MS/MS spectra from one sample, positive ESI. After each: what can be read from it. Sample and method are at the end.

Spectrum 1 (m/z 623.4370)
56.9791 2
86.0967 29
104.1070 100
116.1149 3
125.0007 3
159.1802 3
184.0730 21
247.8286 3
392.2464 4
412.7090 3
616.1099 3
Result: Low-mass fragments fit 104.1070 C5H14NO+, 86.0967 C5H12N+. RT 6.0 min.

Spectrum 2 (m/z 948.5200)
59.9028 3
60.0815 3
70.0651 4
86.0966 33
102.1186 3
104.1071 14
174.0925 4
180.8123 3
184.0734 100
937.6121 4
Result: Low-mass fragments fit 104.1071 C5H14NO+, 86.0966 C5H12N+. RT 6.1 min.

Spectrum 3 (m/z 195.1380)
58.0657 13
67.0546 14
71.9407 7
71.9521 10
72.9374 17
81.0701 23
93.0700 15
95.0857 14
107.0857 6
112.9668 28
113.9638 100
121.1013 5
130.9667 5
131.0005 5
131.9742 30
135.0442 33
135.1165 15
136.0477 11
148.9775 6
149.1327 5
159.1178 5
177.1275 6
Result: Best ion formula, uncertain: C12H19O2+. Another ion of the same compound would help confirm this. Much of the strong signal is not assigned to this ion. RT 7.5 min.

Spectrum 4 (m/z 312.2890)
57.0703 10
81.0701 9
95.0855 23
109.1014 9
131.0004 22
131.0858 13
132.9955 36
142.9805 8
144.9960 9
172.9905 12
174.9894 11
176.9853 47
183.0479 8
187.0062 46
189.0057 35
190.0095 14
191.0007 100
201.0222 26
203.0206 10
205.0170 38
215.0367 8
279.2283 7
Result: Low-mass fragments fit 109.1014 C8H13+, 95.0855 C7H11+, 81.0701 C6H9+, 57.0703 C4H9+. RT 7.7 min.

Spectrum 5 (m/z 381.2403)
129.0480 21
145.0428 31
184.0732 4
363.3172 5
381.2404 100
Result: Best ion formula, uncertain: C18H38O6P+. Another ion of the same compound would help confirm this. RT 7.8 min.

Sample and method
Species: Mus musculus
MS platform: Q Exactive
Preparation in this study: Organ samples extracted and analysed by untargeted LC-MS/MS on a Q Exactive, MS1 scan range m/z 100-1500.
Sex: female
Material: heart
Data set: ABX 3D Mouse Plates 22-28
